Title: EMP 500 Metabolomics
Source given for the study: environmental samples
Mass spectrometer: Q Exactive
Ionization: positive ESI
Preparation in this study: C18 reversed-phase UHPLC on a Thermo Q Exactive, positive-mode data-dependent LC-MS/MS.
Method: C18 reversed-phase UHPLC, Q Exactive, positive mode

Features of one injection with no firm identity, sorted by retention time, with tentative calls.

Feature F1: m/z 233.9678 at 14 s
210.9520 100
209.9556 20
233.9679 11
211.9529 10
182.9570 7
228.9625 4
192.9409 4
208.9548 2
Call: Likely inorganic or metal-containing ion.

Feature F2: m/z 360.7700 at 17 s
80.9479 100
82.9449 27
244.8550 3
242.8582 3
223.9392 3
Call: Likely inorganic or metal-containing ion.

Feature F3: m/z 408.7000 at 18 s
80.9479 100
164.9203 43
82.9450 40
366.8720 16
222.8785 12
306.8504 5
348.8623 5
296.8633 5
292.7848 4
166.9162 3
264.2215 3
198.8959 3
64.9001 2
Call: Likely inorganic or metal-containing ion.

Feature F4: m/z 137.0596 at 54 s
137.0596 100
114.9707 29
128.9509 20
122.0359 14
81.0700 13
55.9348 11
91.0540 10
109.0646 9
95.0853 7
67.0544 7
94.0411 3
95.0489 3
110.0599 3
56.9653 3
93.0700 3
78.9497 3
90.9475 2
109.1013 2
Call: Ion formula C8H9O2+; adduct and structure open.

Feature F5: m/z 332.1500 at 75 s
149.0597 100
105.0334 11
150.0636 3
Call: Likely Diethylene glycol dibenzoate, O=C(OCCOCCOC(=O)c1ccccc1)c1ccccc1 or a close isomer (C18H18O5, [M+NH4]+).
Possible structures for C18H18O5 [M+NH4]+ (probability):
0.49 Diethylene glycol dibenzoate, O=C(OCCOCCOC(=O)c1ccccc1)c1ccccc1
0.51 other
Assigned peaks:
m/z 149.0597 C9H9O2+
m/z 105.0334 C7H5O+

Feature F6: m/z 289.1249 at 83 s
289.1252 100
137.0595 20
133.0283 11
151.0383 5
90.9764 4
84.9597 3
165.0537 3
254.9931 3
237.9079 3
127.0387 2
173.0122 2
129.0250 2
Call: Ion C11H22NaO7+, likely [M+Na]+ of C11H22O7; structure open. Another ion of the same compound would help confirm this.
Assigned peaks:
m/z 289.1252 precursor
m/z 165.0537 C9H9O3+
m/z 151.0383 C8H7O3+
m/z 137.0595 C8H9O2+
m/z 133.0283 C8H5O2+
m/z 127.0387 C6H7O3+

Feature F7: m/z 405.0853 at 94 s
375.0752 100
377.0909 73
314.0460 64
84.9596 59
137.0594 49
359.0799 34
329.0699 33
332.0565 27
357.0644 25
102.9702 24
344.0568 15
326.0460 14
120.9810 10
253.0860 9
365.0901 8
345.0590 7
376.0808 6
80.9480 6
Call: Likely metal adduct ion.

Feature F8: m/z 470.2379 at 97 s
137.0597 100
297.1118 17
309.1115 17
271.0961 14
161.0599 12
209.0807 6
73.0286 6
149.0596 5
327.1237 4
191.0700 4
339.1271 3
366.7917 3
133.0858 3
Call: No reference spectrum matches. No formula scored well. Small ions: 73.0286 C3H5O2+.

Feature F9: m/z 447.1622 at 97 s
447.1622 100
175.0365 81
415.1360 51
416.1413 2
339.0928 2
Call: Tentative composition C21H28NaO9+.
Assigned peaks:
m/z 447.1622 precursor
m/z 415.1360 C20H24NaO8+ loss of CH4O
m/z 175.0365 C8H8NaO3+

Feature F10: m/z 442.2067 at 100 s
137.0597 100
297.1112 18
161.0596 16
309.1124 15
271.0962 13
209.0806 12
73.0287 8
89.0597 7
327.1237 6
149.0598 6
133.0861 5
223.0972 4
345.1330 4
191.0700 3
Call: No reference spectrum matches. Candidate ion formulas, none certain: C21H32NO9+ 0.74. If right, neutral C21H28O9, [M+NH4]+. Assuming C21H32NO9+: fragments: 327.1237 C19H19O5+, 309.1124 C19H17O4+, 297.1112 C18H17O4+, 223.0972 C12H15O4+, 209.0806 C11H13O4+, 161.0596 C10H9O2+, 149.0598 C9H9O2+, 137.0597 C8H9O2+, 133.0861 C6H13O3+, 89.0597 C4H9O2+, 73.0287 C3H5O2+.

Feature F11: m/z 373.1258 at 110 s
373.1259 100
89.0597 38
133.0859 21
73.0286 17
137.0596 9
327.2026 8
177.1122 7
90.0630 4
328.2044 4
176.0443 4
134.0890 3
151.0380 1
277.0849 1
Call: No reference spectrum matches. Candidate ion formulas, none certain: C18H22NaO7+ 0.08. Small ions: 133.0859 C6H13O3+, 89.0597 C4H9O2+, 73.0286 C3H5O2+. Commonly read as 133.0859 (polyethylene glycol unit), 89.0597 (polyethylene glycol unit), though other structures fit.

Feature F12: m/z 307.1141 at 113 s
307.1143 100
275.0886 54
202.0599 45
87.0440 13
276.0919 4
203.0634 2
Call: Ion C14H20NaO6+, likely [M+Na]+ of C14H20O6; structure open.
Assigned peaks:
m/z 307.1143 precursor
m/z 275.0886 C13H16NaO5+ loss of CH4O
m/z 202.0599 C10H11NaO3+•
m/z 87.0440 C4H7O2+

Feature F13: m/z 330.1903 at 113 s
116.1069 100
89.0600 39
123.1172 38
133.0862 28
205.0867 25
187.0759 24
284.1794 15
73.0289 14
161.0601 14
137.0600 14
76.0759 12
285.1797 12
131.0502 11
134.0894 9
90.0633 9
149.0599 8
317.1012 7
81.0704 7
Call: Tentative composition C16H28NO6+.
Assigned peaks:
m/z 161.0601 C10H9O2+
m/z 149.0599 C9H9O2+
m/z 137.0600 C8H9O2+
m/z 133.0862 C6H13O3+
m/z 123.1172 C9H15+
m/z 116.1069 C6H14NO+
m/z 89.0600 C4H9O2+
m/z 81.0704 C6H9+
m/z 76.0759 C3H10NO+
m/z 73.0289 C3H5O2+

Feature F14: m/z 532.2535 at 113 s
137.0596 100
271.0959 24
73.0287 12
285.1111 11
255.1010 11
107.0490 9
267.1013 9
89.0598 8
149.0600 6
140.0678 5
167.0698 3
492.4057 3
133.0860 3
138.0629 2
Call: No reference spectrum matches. Candidate ion formulas, none certain: C28H38NO9+ 0.67. Assuming C28H38NO9+: fragment formulas: 285.1111 C17H17O4+, 271.0959 C16H15O4+, 267.1013 C17H15O3+, 255.1010 C16H15O3+, 149.0600 C9H9O2+, 137.0596 C8H9O2+, 107.0490 C7H7O+, 89.0598 C4H9O2+, 73.0287 C3H5O2+.

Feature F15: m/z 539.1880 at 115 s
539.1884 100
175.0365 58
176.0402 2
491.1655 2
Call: Tentative composition C27H32NaO10+.
Possible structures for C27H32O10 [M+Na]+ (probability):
0.29 COc1cc(C(O)C(CO)Oc2ccc(C(O)C(CO)c3ccc(O)c(OC)c3)cc2OC)ccc1O
0.71 other
Assigned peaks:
m/z 539.1884 precursor
m/z 175.0365 C8H8NaO3+

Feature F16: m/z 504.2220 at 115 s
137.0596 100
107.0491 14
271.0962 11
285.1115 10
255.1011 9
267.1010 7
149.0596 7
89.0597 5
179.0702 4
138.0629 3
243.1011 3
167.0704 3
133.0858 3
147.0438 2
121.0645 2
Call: Tentative composition C26H34NO9+. Another ion of the same compound would help confirm this.
Assigned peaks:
m/z 285.1115 C17H17O4+
m/z 271.0962 C16H15O4+
m/z 267.1010 C17H15O3+
m/z 255.1011 C16H15O3+
m/z 179.0702 C10H11O3+
m/z 149.0596 C9H9O2+
m/z 137.0596 C8H9O2+
m/z 107.0491 C7H7O+
m/z 89.0597 C4H9O2+

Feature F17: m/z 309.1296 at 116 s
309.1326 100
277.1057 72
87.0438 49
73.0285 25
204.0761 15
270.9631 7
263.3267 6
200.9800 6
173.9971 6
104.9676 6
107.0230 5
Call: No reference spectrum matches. No formula scored well. Small ions: 87.0438 C4H7O2+, 73.0285 C3H5O2+.

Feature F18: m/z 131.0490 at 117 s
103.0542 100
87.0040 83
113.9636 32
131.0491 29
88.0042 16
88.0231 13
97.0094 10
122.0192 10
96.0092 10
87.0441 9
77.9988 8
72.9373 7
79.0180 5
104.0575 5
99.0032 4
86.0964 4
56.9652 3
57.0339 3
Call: Ion formula C9H7O+; adduct and structure open. Some main peaks are unassigned, so the spectrum may be mixed.

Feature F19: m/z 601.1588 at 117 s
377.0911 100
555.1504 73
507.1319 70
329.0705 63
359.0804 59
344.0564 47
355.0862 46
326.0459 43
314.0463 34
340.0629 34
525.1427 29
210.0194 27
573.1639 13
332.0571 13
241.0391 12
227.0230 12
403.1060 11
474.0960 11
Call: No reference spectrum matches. No formula scored well. Neutral losses: CO to 573.1639.

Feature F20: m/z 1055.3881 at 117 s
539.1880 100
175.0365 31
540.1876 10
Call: Tentative composition C54H64NaO20+. Another ion of the same compound would help confirm this. Some main peaks are unassigned, so the spectrum may be mixed.

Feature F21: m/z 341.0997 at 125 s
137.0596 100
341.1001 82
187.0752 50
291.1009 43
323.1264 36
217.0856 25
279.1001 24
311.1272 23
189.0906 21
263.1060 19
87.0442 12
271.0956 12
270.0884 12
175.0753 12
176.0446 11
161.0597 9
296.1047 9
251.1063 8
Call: Tentative composition C17H18NaO6+. Another ion of the same compound would help confirm this.
Assigned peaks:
m/z 341.1001 precursor
m/z 271.0956 C16H15O4+ loss of CH3NaO2
m/z 270.0884 C16H14O4+•
m/z 217.0856 C13H13O3+
m/z 189.0906 C12H13O2+
m/z 187.0752 C12H11O2+
m/z 176.0446 C8H9NaO3+•
m/z 175.0753 C11H11O2+
m/z 161.0597 C10H9O2+
m/z 137.0596 C8H9O2+
m/z 87.0442 C4H7O2+

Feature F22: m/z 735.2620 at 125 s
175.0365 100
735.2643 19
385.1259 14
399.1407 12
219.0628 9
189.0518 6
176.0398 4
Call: Tentative composition C37H44NaO14+.
Possible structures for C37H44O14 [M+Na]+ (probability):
0.13 COc1cc(C(O)C(CO)Oc2ccc(C(O)C(CO)Oc3ccc(C(O)C(CO)c4ccc(O)c(OC)c4)cc3OC)cc2OC)ccc1O
0.87 other
Assigned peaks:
m/z 735.2643 precursor
m/z 399.1407 C20H24NaO7+
m/z 385.1259 C19H22NaO7+
m/z 219.0628 C10H12NaO4+
m/z 189.0518 C9H10NaO3+
m/z 175.0365 C8H8NaO3+

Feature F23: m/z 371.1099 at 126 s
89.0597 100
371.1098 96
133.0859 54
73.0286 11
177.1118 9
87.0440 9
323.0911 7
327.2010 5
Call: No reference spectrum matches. No formula scored well. Small ions: 133.0859 C6H13O3+, 89.0597 C4H9O2+, 87.0440 C4H7O2+, 73.0286 C3H5O2+. Commonly read as 133.0859 (polyethylene glycol unit), 89.0597 (polyethylene glycol unit), though other structures fit.

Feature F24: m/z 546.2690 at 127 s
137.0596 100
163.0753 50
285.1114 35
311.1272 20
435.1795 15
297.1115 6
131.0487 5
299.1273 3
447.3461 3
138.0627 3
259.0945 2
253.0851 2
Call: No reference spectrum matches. Candidate ion formulas, none certain: C29H40NO9+ 0.69. Assuming C29H40NO9+: fragments: 435.1795 C26H27O6+, 311.1272 C19H19O4+, 297.1115 C18H17O4+, 285.1114 C17H17O4+, 163.0753 C10H11O2+, 137.0596 C8H9O2+, 131.0487 C9H7O+.

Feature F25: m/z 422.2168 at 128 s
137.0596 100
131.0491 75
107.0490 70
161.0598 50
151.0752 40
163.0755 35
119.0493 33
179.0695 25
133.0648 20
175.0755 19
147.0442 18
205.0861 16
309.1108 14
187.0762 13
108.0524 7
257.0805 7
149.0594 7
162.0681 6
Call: Tentatively COCC=Cc1ccc(OC(CO)C(OC)c2ccc(O)c(OC)c2)c(OC)c1 or a related isomer (C22H28O7, [M+NH4]+).
Possible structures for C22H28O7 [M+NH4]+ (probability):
0.21 COCC=Cc1ccc(OC(CO)C(OC)c2ccc(O)c(OC)c2)c(OC)c1
0.05 CCOC(c1ccc(O)c(OC)c1)C(CO)Oc1ccc(C=CCO)cc1OC (in silico)
0.74 other
Assigned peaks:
m/z 309.1108 C19H17O4+
m/z 205.0861 C12H13O3+
m/z 187.0762 C12H11O2+
m/z 179.0695 C10H11O3+
m/z 175.0755 C11H11O2+
m/z 163.0755 C10H11O2+
m/z 161.0598 C10H9O2+
m/z 151.0752 C9H11O2+
m/z 149.0594 C9H9O2+
m/z 147.0442 C9H7O2+
m/z 137.0596 C8H9O2+
m/z 133.0648 C9H9O+
m/z 131.0491 C9H7O+
m/z 119.0493 C8H7O+
m/z 107.0490 C7H7O+
